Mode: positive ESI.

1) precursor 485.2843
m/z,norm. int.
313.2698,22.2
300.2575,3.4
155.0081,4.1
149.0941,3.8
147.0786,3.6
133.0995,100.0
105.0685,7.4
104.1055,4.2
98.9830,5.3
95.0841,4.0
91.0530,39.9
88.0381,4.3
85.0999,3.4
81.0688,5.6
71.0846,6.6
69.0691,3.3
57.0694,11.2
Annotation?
Tentative composition C22H46O9P+. A better scan would help confirm this. RT = 7.6 min

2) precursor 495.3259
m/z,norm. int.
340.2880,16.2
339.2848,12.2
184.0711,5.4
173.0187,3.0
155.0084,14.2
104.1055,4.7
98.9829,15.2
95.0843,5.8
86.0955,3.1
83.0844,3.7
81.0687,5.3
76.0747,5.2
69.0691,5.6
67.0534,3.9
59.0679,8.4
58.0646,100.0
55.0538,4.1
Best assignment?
Tentative composition C24H43N6O5+. This spectrum alone may not be enough to confirm it. Confidence 0.56. RT = 7.6 min.
Peak formulas, by exact mass: 55.0538: C4H7+; 58.0646: C3H8N+; 69.0691: C5H9+; 76.0747: C3H10NO+; 81.0687: C6H9+; 95.0843: C7H11+; 155.0084: C5H3N2O4+; 184.0711: C7H10N3O3+; 339.2848: C17H35N6O+

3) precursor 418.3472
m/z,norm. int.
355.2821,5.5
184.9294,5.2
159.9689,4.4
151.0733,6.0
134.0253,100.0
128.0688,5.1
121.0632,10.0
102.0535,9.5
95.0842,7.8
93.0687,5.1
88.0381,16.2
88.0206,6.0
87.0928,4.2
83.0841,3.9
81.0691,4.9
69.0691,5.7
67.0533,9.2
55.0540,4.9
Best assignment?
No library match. No formula scored well. By mass alone: 88.0381 C3H6NO2+, 69.0691 C5H9+. RT = 7.6 min

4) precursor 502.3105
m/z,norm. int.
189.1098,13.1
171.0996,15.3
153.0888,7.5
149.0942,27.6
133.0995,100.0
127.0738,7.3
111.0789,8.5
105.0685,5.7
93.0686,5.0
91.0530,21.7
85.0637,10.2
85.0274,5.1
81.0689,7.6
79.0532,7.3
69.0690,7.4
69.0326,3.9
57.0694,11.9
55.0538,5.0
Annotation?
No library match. No formula scored well. By mass alone: 69.0690 C5H9+, 57.0694 C4H9+. RT = 7.6 min

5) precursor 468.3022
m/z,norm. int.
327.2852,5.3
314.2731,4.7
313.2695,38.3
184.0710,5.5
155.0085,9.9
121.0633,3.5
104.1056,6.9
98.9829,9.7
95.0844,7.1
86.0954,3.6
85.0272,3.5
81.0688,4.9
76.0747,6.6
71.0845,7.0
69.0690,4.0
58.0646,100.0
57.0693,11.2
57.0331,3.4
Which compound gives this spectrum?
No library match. No formula scored well. By mass alone: 76.0747 C3H10NO+, 71.0845 C5H11+, 58.0646 C3H8N+, 57.0693 C4H9+. RT = 7.5 min

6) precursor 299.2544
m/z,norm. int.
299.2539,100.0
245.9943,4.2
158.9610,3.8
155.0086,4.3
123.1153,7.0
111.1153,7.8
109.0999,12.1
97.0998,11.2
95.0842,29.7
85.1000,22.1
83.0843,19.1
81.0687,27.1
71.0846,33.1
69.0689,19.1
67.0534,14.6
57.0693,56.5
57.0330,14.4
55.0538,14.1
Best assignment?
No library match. No formula scored well. By mass alone: 85.1000 C6H13+, 83.0843 C6H11+, 71.0846 C5H11+, 69.0689 C5H9+, 57.0693 C4H9+, 57.0330 C3H5O+, 55.0538 C4H7+. RT = 7.5 min

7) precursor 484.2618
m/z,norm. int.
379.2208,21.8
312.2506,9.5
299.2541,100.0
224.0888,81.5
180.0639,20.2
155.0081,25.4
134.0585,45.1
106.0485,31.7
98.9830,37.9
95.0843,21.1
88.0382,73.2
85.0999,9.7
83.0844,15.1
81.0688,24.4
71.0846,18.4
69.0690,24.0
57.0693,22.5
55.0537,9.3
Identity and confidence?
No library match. No formula scored well. By mass alone: 106.0485 C3H8NO3+, 88.0382 C3H6NO2+, 85.0999 C6H13+, 83.0844 C6H11+, 71.0846 C5H11+, 69.0690 C5H9+, 57.0693 C4H9+, 55.0537 C4H7+. RT = 7.6 min

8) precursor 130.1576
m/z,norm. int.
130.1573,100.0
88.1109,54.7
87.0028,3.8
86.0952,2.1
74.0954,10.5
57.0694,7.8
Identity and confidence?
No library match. No formula scored well. Mass differences fit C3H6 to 88.1109, C4H8 to 74.0954. By mass alone: 88.1109 C5H14N+, 74.0954 C4H12N+, 57.0694 C4H9+. RT = 7.6 min

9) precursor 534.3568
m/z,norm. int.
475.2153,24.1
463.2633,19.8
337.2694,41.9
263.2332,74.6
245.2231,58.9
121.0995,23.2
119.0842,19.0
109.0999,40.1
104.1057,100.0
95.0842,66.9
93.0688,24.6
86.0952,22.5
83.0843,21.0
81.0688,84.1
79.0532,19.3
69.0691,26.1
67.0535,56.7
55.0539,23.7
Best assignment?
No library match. No formula scored well. By mass alone: 104.1057 C5H14NO+, 86.0952 C5H12N+, 83.0843 C6H11+, 69.0691 C5H9+, 55.0539 C4H7+. Often a marker: 104.1057 (choline), 86.0952 (leucine or isoleucine immonium); isomers are possible. RT = 7.6 min

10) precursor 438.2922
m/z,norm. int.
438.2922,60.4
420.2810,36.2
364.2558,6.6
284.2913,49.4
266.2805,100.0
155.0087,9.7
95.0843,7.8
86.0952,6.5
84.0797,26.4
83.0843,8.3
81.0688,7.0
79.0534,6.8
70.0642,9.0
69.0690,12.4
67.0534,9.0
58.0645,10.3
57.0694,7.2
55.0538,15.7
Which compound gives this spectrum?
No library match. No formula scored well. Mass differences fit H2O to 420.2810. By mass alone: 86.0952 C5H12N+, 84.0797 C5H10N+, 83.0843 C6H11+, 70.0642 C4H8N+, 69.0690 C5H9+, 58.0645 C3H8N+, 57.0694 C4H9+, 55.0538 C4H7+. Often a marker: 84.0797 (lysine or pipecolate immonium); isomers are possible. RT = 7.6 min

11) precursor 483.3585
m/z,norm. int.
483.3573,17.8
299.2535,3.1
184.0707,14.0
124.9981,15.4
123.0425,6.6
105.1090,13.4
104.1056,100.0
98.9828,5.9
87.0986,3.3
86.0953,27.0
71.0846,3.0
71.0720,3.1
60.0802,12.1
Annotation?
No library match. No formula scored well. By mass alone: 86.0953 C5H12N+, 60.0802 C3H10N+. RT = 7.6 min

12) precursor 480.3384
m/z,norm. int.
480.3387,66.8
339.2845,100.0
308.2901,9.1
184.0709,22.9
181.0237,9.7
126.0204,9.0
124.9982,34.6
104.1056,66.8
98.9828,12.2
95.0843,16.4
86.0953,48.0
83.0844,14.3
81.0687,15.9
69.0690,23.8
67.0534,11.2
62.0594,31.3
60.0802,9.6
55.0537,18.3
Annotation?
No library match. No formula scored well. By mass alone: 86.0953 C5H12N+, 83.0844 C6H11+, 69.0690 C5H9+, 62.0594 C2H8NO+, 60.0802 C3H10N+, 55.0537 C4H7+. RT = 7.7 min

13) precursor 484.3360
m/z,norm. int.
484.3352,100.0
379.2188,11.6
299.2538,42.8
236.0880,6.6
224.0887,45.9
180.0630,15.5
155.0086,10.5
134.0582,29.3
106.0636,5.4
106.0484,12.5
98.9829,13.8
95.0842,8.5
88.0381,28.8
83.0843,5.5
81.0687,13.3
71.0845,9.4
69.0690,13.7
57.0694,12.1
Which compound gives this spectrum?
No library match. No formula scored well. By mass alone: 88.0381 C3H6NO2+, 83.0843 C6H11+, 71.0845 C5H11+, 69.0690 C5H9+, 57.0694 C4H9+. RT = 7.6 min

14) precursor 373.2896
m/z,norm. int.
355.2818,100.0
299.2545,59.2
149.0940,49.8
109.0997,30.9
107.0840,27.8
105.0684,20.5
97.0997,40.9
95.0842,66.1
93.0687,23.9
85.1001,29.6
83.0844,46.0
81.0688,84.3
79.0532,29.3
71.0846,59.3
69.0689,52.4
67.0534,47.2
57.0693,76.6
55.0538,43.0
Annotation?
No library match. No formula scored well. By mass alone: 85.1001 C6H13+, 83.0844 C6H11+, 71.0846 C5H11+, 69.0689 C5H9+, 57.0693 C4H9+, 55.0538 C4H7+. RT = 7.6 min

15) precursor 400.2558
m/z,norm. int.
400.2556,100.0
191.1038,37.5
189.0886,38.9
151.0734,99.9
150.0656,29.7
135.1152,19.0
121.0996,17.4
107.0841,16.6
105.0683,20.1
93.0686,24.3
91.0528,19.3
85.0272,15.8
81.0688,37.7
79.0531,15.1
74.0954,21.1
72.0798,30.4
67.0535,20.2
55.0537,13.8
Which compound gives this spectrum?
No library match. No formula scored well. By mass alone: 74.0954 C4H12N+, 72.0798 C4H10N+, 55.0537 C4H7+. RT = 7.5 min

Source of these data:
Source: Mus musculus
MS platform: Q Exactive
This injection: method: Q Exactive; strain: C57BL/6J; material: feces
Data set: Hyperglycemic Gut Antibiotic Resilience
Tags: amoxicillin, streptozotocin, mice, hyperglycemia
